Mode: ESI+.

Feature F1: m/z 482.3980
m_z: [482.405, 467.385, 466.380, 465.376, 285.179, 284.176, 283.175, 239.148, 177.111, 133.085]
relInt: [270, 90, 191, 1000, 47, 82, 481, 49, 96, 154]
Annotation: Likely formula C25H52O7 ([M+NH4]+, ion C25H56NO7+). Class: Organooxygen compounds. Confidence 0.87. Eluted at 6.7 min.
Peak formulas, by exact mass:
239.148: C10H23O6+
283.175: C12H27O7+
465.376: C25H53O7+
482.405: C25H56NO7+ (precursor)
Possible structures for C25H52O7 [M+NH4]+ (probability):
CCCCCCCCCCCCCOCCOCCOCCOCCOCCOCCO, p=33%
CC(C)CCCCCCCCCCOCCOCCOCCOCCOCCOCCO, p=15%
not listed, p=52%

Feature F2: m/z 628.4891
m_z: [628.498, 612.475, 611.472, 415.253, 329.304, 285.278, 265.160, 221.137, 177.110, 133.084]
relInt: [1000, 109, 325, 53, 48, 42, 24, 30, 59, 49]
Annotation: Tentatively CCCCCCCCCCCCCCOCCOCCOCCOCCOCCOCCOCCOCCOCCO or a related isomer (C32H66O10, [M+NH4]+). Class: Organooxygen compounds. Confidence 0.51. Eluted at 7.3 min.
Peak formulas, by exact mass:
133.084: C6H13O3+
177.110: C8H17O4+
221.137: C10H21O5+
285.278: C18H37O2+
329.304: C20H41O3+
415.253: C18H39O10+
611.472: C32H67O10+
628.498: C32H70NO10+ (precursor)
Possible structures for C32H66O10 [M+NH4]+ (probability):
CCCCCCCCCCCCCCOCCOCCOCCOCCOCCOCCOCCOCCOCCO, p=51%
not listed, p=49%

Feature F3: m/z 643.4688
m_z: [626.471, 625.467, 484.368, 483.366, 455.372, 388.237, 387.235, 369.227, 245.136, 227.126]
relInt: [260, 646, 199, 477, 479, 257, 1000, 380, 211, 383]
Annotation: Best ion formula, uncertain: C36H67O9+. Eluted at 8.3 min.
Peak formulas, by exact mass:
227.126: C12H19O4+
245.136: C12H21O5+
369.227: C20H33O6+
387.235: C20H35O7+
455.372: C27H51O5+
483.366: C28H51O6+
625.467: C36H65O8+

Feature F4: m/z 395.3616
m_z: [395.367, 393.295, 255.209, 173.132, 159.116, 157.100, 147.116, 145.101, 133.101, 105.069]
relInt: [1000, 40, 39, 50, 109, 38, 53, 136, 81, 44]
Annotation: Best ion formula, uncertain: C29H47+. Confidence 0.88. Eluted at 8.5 min.
Peak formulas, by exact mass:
105.069: C8H9+
133.101: C10H13+
145.101: C11H13+
147.116: C11H15+
157.100: C12H13+
159.116: C12H15+
173.132: C13H17+
255.209: C19H27+
395.367: C29H47+ (precursor)
Possible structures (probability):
Ikshusterol, CCC(CCC(C)C1CCC2C3C(O)C=C4CC(O)CCC4(C)C3CCC12C)C(C)C as [M+H-2H2O]+, p=19%
Stigmast-4-ene-3,6-diol, CCC(CCC(C)C1CCC2C3CC(O)C4=CC(O)CCC4(C)C3CCC12C)C(C)C as [M+H-2H2O]+, p=4%
CCC(CCC(C)C1CCC2C3C=CC4=CC=CCC4(C)C3CCC12C)C(C)C as [M+H]+, p=4%
not listed, p=73%

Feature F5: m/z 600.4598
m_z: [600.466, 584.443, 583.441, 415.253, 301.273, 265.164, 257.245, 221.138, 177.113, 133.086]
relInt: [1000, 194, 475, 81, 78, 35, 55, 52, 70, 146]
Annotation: Tentatively Polidocanol, CCCCCCCCCCCCOCCOCCOCCOCCOCCOCCOCCOCCOCCO or a related isomer (C30H62O10, [M+NH4]+). Confidence 0.55. Eluted at 6.6 min.
Peak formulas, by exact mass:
133.086: C6H13O3+
221.138: C10H21O5+
257.245: C16H33O2+
265.164: C12H25O6+
301.273: C18H37O3+
415.253: C18H39O10+
583.441: C30H63O10+
600.466: C30H66NO10+ (precursor)
Possible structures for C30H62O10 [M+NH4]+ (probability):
Polidocanol, CCCCCCCCCCCCOCCOCCOCCOCCOCCOCCOCCOCCOCCO, p=55%
not listed, p=45%

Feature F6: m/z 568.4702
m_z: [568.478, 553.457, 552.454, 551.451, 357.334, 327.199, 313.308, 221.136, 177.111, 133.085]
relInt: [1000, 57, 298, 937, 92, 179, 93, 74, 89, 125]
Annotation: Tentatively CCCCCCCCCCCCCCCCOCCOCCOCCOCCOCCOCCOCCO or a related isomer (C30H62O8, [M+NH4]+). Confidence 0.52. Eluted at 8.0 min.
Peak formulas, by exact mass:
327.199: C14H31O8+
551.451: C30H63O8+
568.478: C30H66NO8+ (precursor)
Possible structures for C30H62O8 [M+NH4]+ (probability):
CCCCCCCCCCCCCCCCOCCOCCOCCOCCOCCOCCOCCO, p=52%
CCCCCCCCC(CCCCCC)COCCOCCOCCOCCOCCOCCOCCO, p=4%
not listed, p=44%

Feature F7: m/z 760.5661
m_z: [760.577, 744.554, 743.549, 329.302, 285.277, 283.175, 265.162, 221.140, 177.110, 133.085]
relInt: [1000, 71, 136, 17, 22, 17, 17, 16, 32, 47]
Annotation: Likely formula C38H78O13 ([M+NH4]+, ion C38H82NO13+). Confidence 0.89. Eluted at 7.2 min.
Peak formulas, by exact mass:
133.085: C6H13O3+
177.110: C8H17O4+
265.162: C12H25O6+
283.175: C12H27O7+
285.277: C18H37O2+
329.302: C20H41O3+
743.549: C38H79O13+
760.577: C38H82NO13+ (precursor)
Possible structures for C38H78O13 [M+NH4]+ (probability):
CCCCCCCCCCCCCCOCCOCCOCCOCCOCCOCCOCCOCCOCCOCCOCCOCCO, p=53%
not listed, p=47%

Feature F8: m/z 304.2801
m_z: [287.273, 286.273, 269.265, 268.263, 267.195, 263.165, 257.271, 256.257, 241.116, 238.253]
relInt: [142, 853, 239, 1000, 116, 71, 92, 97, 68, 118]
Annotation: Best ion formula, uncertain: C17H38NO3+. Confidence 0.78. Eluted at 4.9 min.
Peak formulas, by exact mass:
238.253: C16H32N+
268.263: C17H34NO+
286.273: C17H36NO2+

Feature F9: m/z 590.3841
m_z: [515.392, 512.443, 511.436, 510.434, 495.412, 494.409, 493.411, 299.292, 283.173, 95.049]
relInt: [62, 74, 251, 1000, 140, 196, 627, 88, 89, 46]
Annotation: Best ion formula, uncertain: C27H60NO10S+. Eluted at 8.2 min.

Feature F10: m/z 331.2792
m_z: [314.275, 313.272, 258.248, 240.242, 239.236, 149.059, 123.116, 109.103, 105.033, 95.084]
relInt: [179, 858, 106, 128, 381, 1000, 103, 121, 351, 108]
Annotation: Likely formula C19H38O4 ([M+H]+, ion C19H39O4+). Eluted at 7.2 min.

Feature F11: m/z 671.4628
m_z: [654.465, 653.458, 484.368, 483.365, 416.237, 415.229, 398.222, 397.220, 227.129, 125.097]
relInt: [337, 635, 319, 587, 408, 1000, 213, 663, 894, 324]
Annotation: Best ion formula, uncertain: C37H67O10+. Eluted at 8.3 min.
Peak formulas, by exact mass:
125.097: C8H13O+
227.129: C12H19O4+
397.220: C21H33O7+
415.229: C21H35O8+
483.365: C28H51O6+
653.458: C37H65O9+

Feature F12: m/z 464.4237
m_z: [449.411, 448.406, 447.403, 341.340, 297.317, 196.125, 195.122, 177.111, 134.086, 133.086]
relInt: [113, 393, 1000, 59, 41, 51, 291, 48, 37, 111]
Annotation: Tentatively 2-[2-[2-(2-octadecoxyethoxy)ethoxy]ethoxy]ethanol, CCCCCCCCCCCCCCCCCCOCCOCCOCCOCCO or a related isomer (C26H54O5, [M+NH4]+). Confidence 0.61. Eluted at 8.7 min.
Peak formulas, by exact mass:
195.122: C8H19O5+
447.403: C26H55O5+
Possible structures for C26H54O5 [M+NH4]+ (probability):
2-[2-[2-(2-octadecoxyethoxy)ethoxy]ethoxy]ethanol, CCCCCCCCCCCCCCCCCCOCCOCCOCCOCCO, p=61%
not listed, p=39%

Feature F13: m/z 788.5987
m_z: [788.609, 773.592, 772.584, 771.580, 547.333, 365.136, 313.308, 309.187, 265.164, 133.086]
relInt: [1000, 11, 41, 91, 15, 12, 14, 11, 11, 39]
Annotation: Tentatively CCCCCCCCCCCCCCCCOCCOCCOCCOCCOCCOCCOCCOCCOCCOCCOCCOCCO or a related isomer (C40H82O13, [M+NH4]+). Confidence 0.51. Eluted at 7.9 min.
Peak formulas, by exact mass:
133.086: C6H13O3+
265.164: C12H25O6+
309.187: C14H29O7+
313.308: C20H41O2+
547.333: C24H51O13+
771.580: C40H83O13+
788.609: C40H86NO13+ (precursor)
Possible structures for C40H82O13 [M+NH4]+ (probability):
CCCCCCCCCCCCCCCCOCCOCCOCCOCCOCCOCCOCCOCCOCCOCCOCCOCCO, p=41%
CCCCCCCCC(CCCCCC)COCCOCCOCCOCCOCCOCCOCCOCCOCCOCCOCCOCCO, p=8%
CCCCCCCCCCCCC(CC)COCCOCCOCCOCCOCCOCCOCCOCCOCCOCCOCCOCCO, p=4%
not listed, p=47%

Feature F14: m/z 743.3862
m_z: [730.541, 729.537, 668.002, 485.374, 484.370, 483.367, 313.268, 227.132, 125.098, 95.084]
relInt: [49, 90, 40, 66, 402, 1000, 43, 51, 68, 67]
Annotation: Probably PI 25:1;O2, C34H63O15P, as [M+H]+. Confidence 0.76. Eluted at 6.5 min.
Peak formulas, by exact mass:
95.084: C7H11+

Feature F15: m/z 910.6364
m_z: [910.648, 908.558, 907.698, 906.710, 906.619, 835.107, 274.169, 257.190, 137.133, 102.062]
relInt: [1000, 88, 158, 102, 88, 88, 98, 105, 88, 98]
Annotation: Likely formula C27H42O5 ([2M+NH4]+, ion C54H88NO10+). Class: Benzene and substituted derivatives. This ion alone may not settle the call. Confidence 0.81. Eluted at 8.4 min.
Peak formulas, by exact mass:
137.133: C10H17+
257.190: C18H25O+

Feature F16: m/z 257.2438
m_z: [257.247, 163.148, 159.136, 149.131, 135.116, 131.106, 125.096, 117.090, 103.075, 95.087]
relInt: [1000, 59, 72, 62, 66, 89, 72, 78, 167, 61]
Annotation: Best ion formula, uncertain: C16H33O2+. Confidence 0.74. Eluted at 7.6 min.
Peak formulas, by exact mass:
95.087: C7H11+
103.075: C5H11O2+
117.090: C6H13O2+
125.096: C8H13O+
131.106: C7H15O2+
135.116: C10H15+
159.136: C9H19O2+
257.247: C16H33O2+ (precursor)
Possible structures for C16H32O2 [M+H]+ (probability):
Methyl pentadecanoate, CCCCCCCCCCCCCCC(=O)OC, p=11%
not listed, p=89%

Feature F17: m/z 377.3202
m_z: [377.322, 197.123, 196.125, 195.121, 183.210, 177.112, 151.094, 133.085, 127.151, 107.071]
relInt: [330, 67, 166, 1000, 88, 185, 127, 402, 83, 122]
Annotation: Best ion formula, uncertain: C21H45O5+. Confidence 0.69. Eluted at 6.9 min.
Peak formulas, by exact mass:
107.071: C4H11O3+
151.094: C6H15O4+
183.210: C13H27+
195.121: C8H19O5+
377.322: C21H45O5+ (precursor)
Possible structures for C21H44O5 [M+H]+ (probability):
2-[2-[2-(2-tridecoxyethoxy)ethoxy]ethoxy]ethanol, CCCCCCCCCCCCCOCCOCCOCCOCCO, p=13%
not listed, p=87%

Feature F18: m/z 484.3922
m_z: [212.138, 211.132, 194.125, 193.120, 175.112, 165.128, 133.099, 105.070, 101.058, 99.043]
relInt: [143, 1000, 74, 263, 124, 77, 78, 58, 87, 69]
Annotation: Best ion formula, uncertain: C28H54NO5+. Confidence 0.69. Eluted at 8.5 min.
Peak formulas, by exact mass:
99.043: C5H7O2+
101.058: C5H9O2+
105.070: C8H9+
133.099: C10H13+
165.128: C11H17O+
175.112: C12H15O+
193.120: C12H17O2+
211.132: C12H19O3+

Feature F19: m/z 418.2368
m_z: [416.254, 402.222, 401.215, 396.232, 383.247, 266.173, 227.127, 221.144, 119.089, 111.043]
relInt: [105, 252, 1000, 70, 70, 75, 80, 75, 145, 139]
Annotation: Best ion formula, uncertain: C27H32NO3+. Eluted at 5.2 min.

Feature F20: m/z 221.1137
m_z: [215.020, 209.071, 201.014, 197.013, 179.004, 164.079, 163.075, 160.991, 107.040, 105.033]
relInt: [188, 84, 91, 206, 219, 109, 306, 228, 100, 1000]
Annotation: Likely formula C13H16O3 ([M+H]+, ion C13H17O3+). Class: Benzene and substituted derivatives. Confidence 0.81. Eluted at 6.1 min.
Peak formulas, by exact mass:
105.033: C7H5O+
163.075: C10H11O2+

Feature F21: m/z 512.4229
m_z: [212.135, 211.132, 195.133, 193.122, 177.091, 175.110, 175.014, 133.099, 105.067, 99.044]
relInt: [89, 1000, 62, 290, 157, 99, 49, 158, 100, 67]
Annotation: Best ion formula, uncertain: C30H58NO5+. Confidence 0.55. Eluted at 9.0 min.
Peak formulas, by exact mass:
99.044: C5H7O2+
133.099: C10H13+
175.110: C12H15O+
177.091: C11H13O2+
193.122: C12H17O2+
211.132: C12H19O3+

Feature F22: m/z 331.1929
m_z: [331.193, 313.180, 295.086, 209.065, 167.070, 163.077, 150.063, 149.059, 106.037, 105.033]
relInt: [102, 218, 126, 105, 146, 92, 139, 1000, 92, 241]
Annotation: Best ion formula, uncertain: C20H27O4+. Confidence 0.59. Eluted at 5.9 min.
Peak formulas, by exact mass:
105.033: C7H5O+
149.059: C9H9O2+
167.070: C9H11O3+
313.180: C20H25O3+

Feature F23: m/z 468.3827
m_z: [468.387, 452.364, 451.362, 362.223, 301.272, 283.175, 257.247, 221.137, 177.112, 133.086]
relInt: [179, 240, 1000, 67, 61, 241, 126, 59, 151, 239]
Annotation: Tentatively Hexaethylene glycol monododecyl ether, CCCCCCCCCCCCOCCOCCOCCOCCOCCOCCO or a related isomer (C24H50O7, [M+NH4]+). Class: Organooxygen compounds. Confidence 0.51. Eluted at 6.7 min.
Peak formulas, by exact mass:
257.247: C16H33O2+
283.175: C12H27O7+
451.362: C24H51O7+
468.387: C24H54NO7+ (precursor)
Possible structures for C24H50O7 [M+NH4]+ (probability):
Hexaethylene glycol monododecyl ether, CCCCCCCCCCCCOCCOCCOCCOCCOCCOCCO, p=37%
not listed, p=63%

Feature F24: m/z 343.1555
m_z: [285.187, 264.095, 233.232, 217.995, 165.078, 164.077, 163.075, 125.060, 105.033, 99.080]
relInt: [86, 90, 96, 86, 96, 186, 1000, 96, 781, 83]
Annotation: [M+H]+ of C20H22O5; probably Di(propylene glycol) dibenzoate, CC(COCC(C)OC(=O)c1ccccc1)OC(=O)c1ccccc1 or a near isomer. Confidence 0.75. Eluted at 4.9 min.
Peak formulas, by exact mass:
99.080: C6H11O+
105.033: C7H5O+
125.060: C7H9O2+
163.075: C10H11O2+
Possible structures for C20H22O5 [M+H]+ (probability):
Di(propylene glycol) dibenzoate, CC(COCC(C)OC(=O)c1ccccc1)OC(=O)c1ccccc1, p=38%
2-(2-benzoyloxypropoxy)propyl benzoate, CC(COC(=O)c1ccccc1)OCC(C)OC(=O)c1ccccc1, p=24%
3-(3-benzoyloxypropoxy)propyl benzoate, O=C(OCCCOCCCOC(=O)c1ccccc1)c1ccccc1, p=11%
3-(2-benzoyloxypropoxy)propyl benzoate, CC(COCCCOC(=O)c1ccccc1)OC(=O)c1ccccc1, p=4%
not listed, p=23%

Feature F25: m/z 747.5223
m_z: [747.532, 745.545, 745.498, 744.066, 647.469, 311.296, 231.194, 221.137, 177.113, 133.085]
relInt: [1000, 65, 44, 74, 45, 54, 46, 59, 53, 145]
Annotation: Tentatively CCCCCCCCCCCCCCCCCC(=O)OCCOCCOCCOCCOCCOCCOCCOCCOCCOCCO or a related isomer (C38H76O12, [M+Na]+). Class: Fatty Acyls. This ion alone may not settle the call. Confidence 0.60. Eluted at 8.1 min.
Peak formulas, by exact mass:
133.085: C6H13O3+
177.113: C8H17O4+
221.137: C10H21O5+
231.194: C13H27O3+
311.296: C20H39O2+

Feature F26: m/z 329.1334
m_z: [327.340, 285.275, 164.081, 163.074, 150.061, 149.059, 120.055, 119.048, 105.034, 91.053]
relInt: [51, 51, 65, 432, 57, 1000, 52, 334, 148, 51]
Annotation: [M+H]+ of C19H20O5; best candidate, uncertain: 2-(2-benzoyloxyethoxy)ethyl 4-methylbenzoate, Cc1ccc(C(=O)OCCOCCOC(=O)c2ccccc2)cc1. Confidence 0.58. Eluted at 5.7 min.
Peak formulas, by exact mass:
91.053: C7H7+
105.034: C7H5O+
119.048: C8H7O+
149.059: C9H9O2+
163.074: C10H11O2+
Possible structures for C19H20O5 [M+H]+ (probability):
2-(2-benzoyloxyethoxy)ethyl 4-methylbenzoate, Cc1ccc(C(=O)OCCOCCOC(=O)c2ccccc2)cc1, p=58%
not listed, p=42%

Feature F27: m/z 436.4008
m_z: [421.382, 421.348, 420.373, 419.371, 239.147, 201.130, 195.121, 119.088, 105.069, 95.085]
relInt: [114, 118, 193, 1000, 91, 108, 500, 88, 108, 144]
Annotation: Likely formula C24H50O5 ([M+NH4]+, ion C24H54NO5+). Confidence 0.75. Eluted at 8.1 min.
Peak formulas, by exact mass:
95.085: C7H11+
105.069: C8H9+
195.121: C8H19O5+
419.371: C24H51O5+
Possible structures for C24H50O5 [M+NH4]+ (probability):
2-[2-[2-(2-hexadecoxyethoxy)ethoxy]ethoxy]ethanol, CCCCCCCCCCCCCCCCOCCOCCOCCOCCO, p=38%
not listed, p=62%

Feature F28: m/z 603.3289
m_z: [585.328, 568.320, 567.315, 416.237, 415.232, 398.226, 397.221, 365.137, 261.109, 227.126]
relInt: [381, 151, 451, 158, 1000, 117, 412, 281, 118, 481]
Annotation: Best ion formula, uncertain: C30H51O12+. Eluted at 5.2 min.
Peak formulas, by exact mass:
227.126: C12H19O4+
261.109: C15H17O4+
397.221: C21H33O7+
415.232: C21H35O8+
567.315: C30H47O10+
585.328: C30H49O11+

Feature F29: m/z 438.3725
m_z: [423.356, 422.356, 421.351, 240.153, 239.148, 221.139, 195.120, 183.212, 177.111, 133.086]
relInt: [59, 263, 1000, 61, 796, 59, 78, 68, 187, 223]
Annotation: Best ion formula, uncertain: C23H52NO6+. Confidence 0.53. Eluted at 6.7 min.
Peak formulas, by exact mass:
195.120: C8H19O5+
239.148: C10H23O6+
421.351: C23H49O6+
Possible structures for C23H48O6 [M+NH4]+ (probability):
2-[2-[2-[2-(2-tridecoxyethoxy)ethoxy]ethoxy]ethoxy]ethanol, CCCCCCCCCCCCCOCCOCCOCCOCCOCCO, p=22%
not listed, p=78%

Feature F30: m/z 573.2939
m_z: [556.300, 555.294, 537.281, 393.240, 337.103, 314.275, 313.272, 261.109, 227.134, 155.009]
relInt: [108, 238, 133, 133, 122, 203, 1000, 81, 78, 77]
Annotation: A weak lead: LPI 16:0, C25H49O12P, [M+H]+. Confidence 0.63. Eluted at 5.9 min.
Peak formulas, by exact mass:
155.009: C3H8O5P+
313.272: C19H37O3+
393.240: C19H38O6P+
537.281: C25H46O10P+
555.294: C25H48O11P+

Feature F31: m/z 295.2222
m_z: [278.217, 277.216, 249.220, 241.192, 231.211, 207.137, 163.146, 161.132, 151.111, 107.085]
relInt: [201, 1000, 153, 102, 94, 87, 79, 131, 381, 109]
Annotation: Composition C16H32NaO3+; not identified further. Eluted at 6.2 min.

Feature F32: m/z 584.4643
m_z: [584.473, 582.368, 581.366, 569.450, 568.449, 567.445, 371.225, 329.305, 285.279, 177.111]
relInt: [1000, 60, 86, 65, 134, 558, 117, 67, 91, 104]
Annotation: Tentatively CCCCCCCCCCCCCCOCCOCCOCCOCCOCCOCCOCCOCCO or a related isomer (C30H62O9, [M+NH4]+). Class: Organooxygen compounds. Confidence 0.50. Eluted at 7.3 min.
Peak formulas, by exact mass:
177.111: C8H17O4+
285.279: C18H37O2+
371.225: C16H35O9+
567.445: C30H63O9+
584.473: C30H66NO9+ (precursor)
Possible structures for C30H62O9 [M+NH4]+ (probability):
CCCCCCCCCCCCCCOCCOCCOCCOCCOCCOCCOCCOCCO, p=50%
not listed, p=50%

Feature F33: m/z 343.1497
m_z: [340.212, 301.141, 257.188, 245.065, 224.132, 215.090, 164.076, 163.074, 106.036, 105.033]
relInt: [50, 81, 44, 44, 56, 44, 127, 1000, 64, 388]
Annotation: Tentatively Di(propylene glycol) dibenzoate, CC(COCC(C)OC(=O)c1ccccc1)OC(=O)c1ccccc1 or a related isomer (C20H22O5, [M+H]+). A better scan would help confirm this. Confidence 0.55. Eluted at 7.0 min.
Peak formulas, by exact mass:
105.033: C7H5O+
163.074: C10H11O2+
215.090: C10H15O5+
301.141: C18H21O4+
Possible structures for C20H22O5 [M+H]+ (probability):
Di(propylene glycol) dibenzoate, CC(COCC(C)OC(=O)c1ccccc1)OC(=O)c1ccccc1, p=35%
2-(2-benzoyloxypropoxy)propyl benzoate, CC(COC(=O)c1ccccc1)OCC(C)OC(=O)c1ccccc1, p=14%
3-(3-benzoyloxypropoxy)propyl benzoate, O=C(OCCCOCCCOC(=O)c1ccccc1)c1ccccc1, p=8%
not listed, p=43%

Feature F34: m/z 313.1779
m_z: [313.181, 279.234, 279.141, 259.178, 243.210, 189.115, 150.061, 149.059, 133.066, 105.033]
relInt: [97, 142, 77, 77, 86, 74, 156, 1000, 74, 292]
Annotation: Likely formula C20H24O3 ([M+H]+, ion C20H25O3+). A better scan would help confirm this. Confidence 0.72. Eluted at 5.9 min.
Peak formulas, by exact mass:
105.033: C7H5O+
149.059: C9H9O2+
313.181: C20H25O3+ (precursor)

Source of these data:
Species: Homo sapiens
Acquired on: maXis
Study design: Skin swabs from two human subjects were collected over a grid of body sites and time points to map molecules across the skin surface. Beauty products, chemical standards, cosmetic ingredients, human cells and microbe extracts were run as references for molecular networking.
Sample metadata: material: skin swab
Project: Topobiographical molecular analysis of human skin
